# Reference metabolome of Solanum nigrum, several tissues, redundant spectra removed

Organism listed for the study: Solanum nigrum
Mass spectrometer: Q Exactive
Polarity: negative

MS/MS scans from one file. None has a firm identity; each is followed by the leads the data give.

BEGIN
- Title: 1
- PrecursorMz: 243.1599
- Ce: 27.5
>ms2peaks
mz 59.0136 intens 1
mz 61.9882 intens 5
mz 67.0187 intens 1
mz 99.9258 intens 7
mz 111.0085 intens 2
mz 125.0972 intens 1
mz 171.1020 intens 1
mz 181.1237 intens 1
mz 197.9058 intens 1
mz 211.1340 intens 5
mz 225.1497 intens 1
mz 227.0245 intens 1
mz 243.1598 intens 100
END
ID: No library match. No formula scored well. Losses from the precursor: H2O to 225.1497, CH4O to 211.1340. Fragments with one fitting formula: 125.0972 C8H13O-, 67.0187 C4H3O-, 59.0136 C2H3O2-.

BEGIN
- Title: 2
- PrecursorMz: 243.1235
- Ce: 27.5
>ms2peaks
mz 71.0501 intens 2 = C4H7O- loss of C8H12O4
mz 97.0294 intens 3 = C5H5O2- loss of C7H14O3
mz 99.0087 intens 13 = C4H3O3- loss of C8H16O2
mz 125.0971 intens 3 = C8H13O- loss of C4H6O4
mz 163.1127 intens 5 = C11H15O- loss of CH4O4
mz 181.1234 intens 13 = C11H17O2- loss of CH2O3
mz 199.1337 intens 16 = C11H19O3- loss of CO2
mz 207.1024 intens 25 = C12H15O3- loss of 2 H2O
mz 225.1130 intens 46 = C12H17O4- loss of H2O
mz 226.1152 intens 2
mz 243.1234 intens 100 = C12H19O5- precursor
END
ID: [M-H]- of C12H20O5; best candidate, uncertain: 4-Oxododecanedioic acid, O=C(O)CCCCCCCC(=O)CCC(=O)O.
Possible structures for C12H20O5 [M-H]- (probability): 4-Oxododecanedioic acid, O=C(O)CCCCCCCC(=O)CCC(=O)O (0.69); 2,3,5,5-tetramethyl-4-oxooctanedioic acid, CC(C(=O)O)C(C)C(=O)C(C)(C)CCC(=O)O (0.04); none of these (0.27)

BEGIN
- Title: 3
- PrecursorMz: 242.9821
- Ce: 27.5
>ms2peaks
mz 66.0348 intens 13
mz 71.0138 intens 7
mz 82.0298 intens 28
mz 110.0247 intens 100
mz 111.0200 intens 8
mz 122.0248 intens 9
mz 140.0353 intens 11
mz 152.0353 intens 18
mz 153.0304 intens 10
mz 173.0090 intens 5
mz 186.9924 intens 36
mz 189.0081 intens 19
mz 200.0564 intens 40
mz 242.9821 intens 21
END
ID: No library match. No formula scored well. Fragments with one fitting formula: 111.0200 C4H3N2O2-, 110.0247 C5H4NO2-, 71.0138 C3H3O2-.

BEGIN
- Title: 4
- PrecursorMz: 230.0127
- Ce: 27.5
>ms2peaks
mz 73.0117 intens 7 = C3H5S- loss of C5H3NO5
mz 82.0298 intens 6 = C4H4NO- loss of C4H4O4S
mz 96.0455 intens 27 = C5H6NO- loss of C3H2O4S
mz 98.9909 intens 5 = C4H3OS- loss of C4H5NO4
mz 108.0455 intens 28 = C6H6NO- loss of C2H2O4S
mz 114.0018 intens 88 = C4H4NOS- loss of C4H4O4
mz 142.0331 intens 100 = C6H8NOS- loss of C2O4
mz 186.0228 intens 40 = C7H8NO3S- loss of CO2
mz 230.0125 intens 91 = C8H8NO5S- precursor
END
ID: [M-H]- of C8H9NO5S; best candidate, uncertain: O=C(O)C1CSC2(C(=O)O)CCC(=O)N12. Class: Carboxylic acids and derivatives.
Possible structures for C8H9NO5S [M-H]- (probability): O=C(O)C1CSC2(C(=O)O)CCC(=O)N12 (0.54); none of these (0.46)

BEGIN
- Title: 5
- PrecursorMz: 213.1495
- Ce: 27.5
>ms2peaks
mz 59.0138 intens 5 = C2H3O2- loss of C10H18O
mz 108.0216 intens 1
mz 183.1390 intens 22 = C11H19O2- loss of CH2O
mz 184.1424 intens 1
mz 195.1389 intens 19 = C12H19O2- loss of H2O
mz 213.1495 intens 100 = C12H21O3- precursor
END
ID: Ion C12H21O3-, likely [M-H]- of C12H22O3; structure open.

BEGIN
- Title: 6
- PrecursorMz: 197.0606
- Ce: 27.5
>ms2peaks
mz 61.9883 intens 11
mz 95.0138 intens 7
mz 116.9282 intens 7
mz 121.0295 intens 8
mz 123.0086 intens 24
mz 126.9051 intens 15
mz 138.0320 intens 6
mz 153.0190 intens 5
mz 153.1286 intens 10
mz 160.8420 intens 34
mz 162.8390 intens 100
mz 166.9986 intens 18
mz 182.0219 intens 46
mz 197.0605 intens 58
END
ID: Tentative composition C13H9O2-. Some main peaks are unassigned, so the spectrum may be mixed.

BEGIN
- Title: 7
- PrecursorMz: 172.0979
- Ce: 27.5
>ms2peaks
mz 59.0138 intens 7 = C2H3O2- loss of C6H11NO
mz 93.0345 intens 6 = C6H5O- loss of C2H9NO2
mz 111.0816 intens 7 = C7H11O- loss of CH3NO2
mz 130.0873 intens 100 = C6H12NO2- loss of C2H2O
mz 131.0714 intens 7 = C6H11O3- loss of C2H3N
mz 172.0976 intens 15 = C8H14NO3- precursor
END
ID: Tentatively N-acetyl-l-leucine, CC(=O)NC(CC(C)C)C(=O)O or a related isomer (C8H15NO3, [M-H]-).
Possible structures for C8H15NO3 [M-H]- (probability): N-acetyl-l-leucine, CC(=O)NC(CC(C)C)C(=O)O (0.51); N-Acetyl-allo-isoleucine, CCC(C)C(NC(C)=O)C(=O)O (0.19); none of these (0.30)

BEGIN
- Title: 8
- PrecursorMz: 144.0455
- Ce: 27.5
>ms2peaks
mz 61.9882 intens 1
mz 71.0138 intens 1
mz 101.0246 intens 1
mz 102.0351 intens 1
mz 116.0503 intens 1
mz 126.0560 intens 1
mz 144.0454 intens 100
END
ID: The ion is C9H6NO-.

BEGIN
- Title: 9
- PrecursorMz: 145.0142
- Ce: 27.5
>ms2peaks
mz 53.9390 intens 5
mz 57.0344 intens 24 = C3H5O- loss of C2O4
mz 69.9655 intens 25
mz 71.0137 intens 14 = C3H3O2- loss of C2H2O3
mz 73.0294 intens 14 = C3H5O2- loss of C2O3
mz 74.9721 intens 5
mz 101.0243 intens 100 = C4H5O3- loss of CO2
mz 115.0036 intens 8 = C4H3O4- loss of CH2O
mz 145.0141 intens 8 = C5H5O5- precursor
END
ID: [M-H]- of C5H6O5, probably Alpha-ketoglutaric acid, O=C(O)CCC(=O)C(=O)O.
Possible structures for C5H6O5 [M-H]- (probability): Alpha-ketoglutaric acid, O=C(O)CCC(=O)C(=O)O (0.70); none of these (0.30)

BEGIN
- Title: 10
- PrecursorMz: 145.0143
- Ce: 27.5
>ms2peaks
mz 50.0693 intens 5
mz 52.0609 intens 4
mz 57.0344 intens 14 = C3H5O- loss of C2O4
mz 73.0294 intens 13 = C3H5O2- loss of C2O3
mz 83.0139 intens 5 = C4H3O2- loss of CH2O3
mz 101.0244 intens 100 = C4H5O3- loss of CO2
mz 127.0045 intens 5 = C5H3O4- loss of H2O
mz 145.0145 intens 10 = C5H5O5- precursor
END
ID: [M-H]- of C5H6O5, probably Alpha-ketoglutaric acid, O=C(O)CCC(=O)C(=O)O.
Possible structures for C5H6O5 [M-H]- (probability): Alpha-ketoglutaric acid, O=C(O)CCC(=O)C(=O)O (0.72); none of these (0.28)

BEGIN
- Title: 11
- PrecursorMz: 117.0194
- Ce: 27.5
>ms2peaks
mz 73.0294 intens 100 = C3H5O2- loss of CO2
mz 99.0087 intens 8 = C4H3O3- loss of H2O
mz 117.0193 intens 18 = C4H5O4- precursor
END
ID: [M-H]- of C4H6O4, probably Succinic acid, O=C(O)CCC(=O)O.
Possible structures for C4H6O4 [M-H]- (probability): Succinic acid, O=C(O)CCC(=O)O (0.73); none of these (0.27)

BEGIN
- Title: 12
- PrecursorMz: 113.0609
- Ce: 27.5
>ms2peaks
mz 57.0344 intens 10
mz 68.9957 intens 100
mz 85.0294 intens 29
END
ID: The ion is C6H9O2-. Some main peaks are unassigned, so the spectrum may be mixed.

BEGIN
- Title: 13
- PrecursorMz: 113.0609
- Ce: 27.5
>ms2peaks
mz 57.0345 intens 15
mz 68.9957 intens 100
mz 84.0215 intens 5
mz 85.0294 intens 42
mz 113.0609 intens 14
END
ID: The ion is C6H9O2-. Some main peaks are unassigned, so the spectrum may be mixed.

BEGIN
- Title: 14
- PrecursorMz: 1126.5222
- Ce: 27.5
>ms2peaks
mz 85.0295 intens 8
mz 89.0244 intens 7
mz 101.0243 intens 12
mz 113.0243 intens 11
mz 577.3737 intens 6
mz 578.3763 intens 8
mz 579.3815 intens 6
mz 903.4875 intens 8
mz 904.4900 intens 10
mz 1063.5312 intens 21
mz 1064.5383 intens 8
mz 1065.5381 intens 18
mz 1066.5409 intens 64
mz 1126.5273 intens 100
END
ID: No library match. No formula scored well. Fragments with one fitting formula: 113.0243 C5H5O3-, 101.0243 C4H5O3-, 89.0244 C3H5O3-, 85.0295 C4H5O2-.

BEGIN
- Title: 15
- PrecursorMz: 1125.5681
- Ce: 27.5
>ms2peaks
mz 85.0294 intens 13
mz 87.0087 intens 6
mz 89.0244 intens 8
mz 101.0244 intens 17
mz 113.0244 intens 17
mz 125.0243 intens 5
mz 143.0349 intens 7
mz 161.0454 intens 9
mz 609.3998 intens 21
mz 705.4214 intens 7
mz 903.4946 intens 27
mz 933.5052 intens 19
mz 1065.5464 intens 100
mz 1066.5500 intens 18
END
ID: Ion C53H89O25-, likely [M+CH3COO]- of C51H86O23; structure open.

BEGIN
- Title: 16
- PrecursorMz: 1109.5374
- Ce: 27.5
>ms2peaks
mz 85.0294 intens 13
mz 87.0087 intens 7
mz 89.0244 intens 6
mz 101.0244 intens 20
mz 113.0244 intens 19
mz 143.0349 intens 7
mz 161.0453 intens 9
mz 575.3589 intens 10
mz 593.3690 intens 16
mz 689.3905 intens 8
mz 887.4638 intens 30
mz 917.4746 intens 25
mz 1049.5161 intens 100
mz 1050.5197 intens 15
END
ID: The ion is C52H85O25-.

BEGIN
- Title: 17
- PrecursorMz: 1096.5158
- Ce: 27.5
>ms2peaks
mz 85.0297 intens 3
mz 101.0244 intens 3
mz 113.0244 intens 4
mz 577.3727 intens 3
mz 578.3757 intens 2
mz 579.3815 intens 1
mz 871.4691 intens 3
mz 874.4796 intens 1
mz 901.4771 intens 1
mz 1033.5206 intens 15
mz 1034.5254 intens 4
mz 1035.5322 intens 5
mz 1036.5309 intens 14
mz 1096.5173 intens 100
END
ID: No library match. No formula scored well. Fragments with one fitting formula: 113.0244 C5H5O3-, 101.0244 C4H5O3-, 85.0297 C4H5O2-.

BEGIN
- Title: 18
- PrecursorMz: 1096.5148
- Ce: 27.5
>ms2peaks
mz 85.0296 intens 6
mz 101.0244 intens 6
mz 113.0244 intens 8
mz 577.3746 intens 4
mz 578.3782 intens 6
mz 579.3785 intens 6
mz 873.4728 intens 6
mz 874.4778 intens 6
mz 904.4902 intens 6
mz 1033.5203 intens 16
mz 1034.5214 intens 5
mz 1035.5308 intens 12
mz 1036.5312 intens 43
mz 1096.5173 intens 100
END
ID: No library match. No formula scored well. Fragments with one fitting formula: 113.0244 C5H5O3-, 101.0244 C4H5O3-, 85.0296 C4H5O2-.

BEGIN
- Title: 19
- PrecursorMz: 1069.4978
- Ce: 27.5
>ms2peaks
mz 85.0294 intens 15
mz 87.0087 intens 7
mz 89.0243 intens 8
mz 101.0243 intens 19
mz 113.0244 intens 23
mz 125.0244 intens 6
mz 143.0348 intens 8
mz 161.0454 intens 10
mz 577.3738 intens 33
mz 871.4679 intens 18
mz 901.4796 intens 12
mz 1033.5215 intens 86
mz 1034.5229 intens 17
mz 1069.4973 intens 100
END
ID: The ion is C50H82ClO22-.

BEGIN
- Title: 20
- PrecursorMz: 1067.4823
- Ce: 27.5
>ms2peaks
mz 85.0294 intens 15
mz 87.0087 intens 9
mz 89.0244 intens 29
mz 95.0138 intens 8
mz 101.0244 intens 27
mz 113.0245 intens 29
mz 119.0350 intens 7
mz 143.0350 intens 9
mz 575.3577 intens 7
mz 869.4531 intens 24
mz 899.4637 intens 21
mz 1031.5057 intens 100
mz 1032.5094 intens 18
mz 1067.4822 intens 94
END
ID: The ion is C50H80ClO22-.

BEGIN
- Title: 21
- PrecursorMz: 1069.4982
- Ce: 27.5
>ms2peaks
mz 85.0295 intens 15 = C4H5O2-
mz 87.0088 intens 8 = C3H3O3-
mz 89.0244 intens 8 = C3H5O3-
mz 101.0244 intens 20 = C4H5O3-
mz 113.0245 intens 23 = C5H5O3-
mz 125.0245 intens 7 = C6H5O3-
mz 143.0349 intens 8 = C6H7O4-
mz 161.0455 intens 10 = C6H9O5-
mz 577.3741 intens 35
mz 871.4684 intens 19 = C38H76ClO19- loss of C12H6O3
mz 901.4787 intens 15
mz 1033.5222 intens 84 = C50H81O22- loss of HCl
mz 1034.5243 intens 13
mz 1069.4982 intens 100 = C50H82ClO22- precursor
END
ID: Ion C50H82ClO22-, likely [M+Cl]- of C50H82O22; structure open.
Possible structures for C50H82O22 [M+Cl]- (probability): Degalactotigonin, CC1CCC2(OC1)OC1CC3C4CCC5CC(OC6OC(CO)C(OC7OC(CO)C(O)C(OC8OCC(O)C(O)C8O)C7OC7OC(CO)C(O)C(O)C7O)C(O)C6O)CCC5(C)C4CCC3(C)C1C2C (0.07); Dongnoside E, CC1CCC2(OC1)OC1CC3C4CCC5CC(OC6OC(CO)C(OC7OC(CO)C(O)C(OC8OC(CO)C(O)C(O)C8O)C7OC7OCC(O)C(O)C7O)C(O)C6O)CCC5(C)C4CCC3(C)C1C2C (0.05); none of these (0.88)

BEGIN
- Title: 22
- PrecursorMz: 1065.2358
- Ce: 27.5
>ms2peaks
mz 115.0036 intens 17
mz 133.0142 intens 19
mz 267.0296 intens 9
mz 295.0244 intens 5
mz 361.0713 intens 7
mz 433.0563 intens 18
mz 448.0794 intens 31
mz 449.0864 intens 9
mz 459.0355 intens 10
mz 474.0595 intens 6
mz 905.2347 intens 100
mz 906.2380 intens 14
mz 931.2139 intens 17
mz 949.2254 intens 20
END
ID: Tentative composition C46H49O29-.

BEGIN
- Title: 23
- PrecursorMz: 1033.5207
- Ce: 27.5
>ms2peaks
mz 85.0295 intens 36 = C4H5O2-
mz 87.0087 intens 19 = C3H3O3-
mz 89.0244 intens 20 = C3H5O3-
mz 97.0294 intens 14 = C5H5O2-
mz 101.0244 intens 42 = C4H5O3-
mz 113.0244 intens 48 = C5H5O3-
mz 125.0244 intens 16 = C6H5O3-
mz 143.0349 intens 21 = C6H7O4-
mz 161.0454 intens 18 = C6H9O5-
mz 577.3737 intens 59
mz 673.3949 intens 24
mz 871.4688 intens 70
mz 901.4791 intens 50
mz 1033.5217 intens 100 = C50H81O22- precursor
END
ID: The ion is C50H81O22-.

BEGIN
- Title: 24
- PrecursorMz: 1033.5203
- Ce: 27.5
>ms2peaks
mz 85.0295 intens 40 = C4H5O2-
mz 87.0087 intens 20 = C3H3O3-
mz 89.0244 intens 22 = C3H5O3-
mz 97.0294 intens 15 = C5H5O2-
mz 101.0244 intens 48 = C4H5O3-
mz 113.0244 intens 52 = C5H5O3-
mz 125.0244 intens 16 = C6H5O3-
mz 143.0349 intens 21 = C6H7O4-
mz 161.0455 intens 20 = C6H9O5-
mz 577.3739 intens 61
mz 673.3949 intens 23
mz 871.4686 intens 68
mz 901.4791 intens 52
mz 1033.5217 intens 100 = C50H81O22- precursor
END
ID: The ion is C50H81O22-.

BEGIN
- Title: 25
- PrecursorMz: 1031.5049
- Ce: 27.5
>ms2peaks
mz 85.0294 intens 31 = C4H5O2-
mz 87.0087 intens 19 = C3H3O3-
mz 89.0244 intens 47 = C3H5O3-
mz 101.0244 intens 40 = C4H5O3-
mz 113.0244 intens 50 = C5H5O3-
mz 119.0350 intens 13 = C4H7O4-
mz 125.0243 intens 15 = C6H5O3-
mz 143.0349 intens 19 = C6H7O4-
mz 575.3578 intens 29
mz 671.3795 intens 23
mz 737.4101 intens 14
mz 869.4531 intens 66
mz 899.4636 intens 58
mz 1031.5060 intens 100 = C50H79O22- precursor
END
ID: The ion is C50H79O22-.

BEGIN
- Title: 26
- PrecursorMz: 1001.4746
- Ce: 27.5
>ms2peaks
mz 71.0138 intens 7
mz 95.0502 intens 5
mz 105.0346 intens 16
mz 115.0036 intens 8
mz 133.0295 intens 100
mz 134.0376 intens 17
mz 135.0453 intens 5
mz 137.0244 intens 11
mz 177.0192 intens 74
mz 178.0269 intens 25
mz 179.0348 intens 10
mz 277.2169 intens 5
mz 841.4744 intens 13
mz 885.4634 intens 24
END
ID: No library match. No formula scored well. Fragments with one fitting formula: 137.0244 C7H5O3-, 115.0036 C4H3O4-, 71.0138 C3H3O2-.
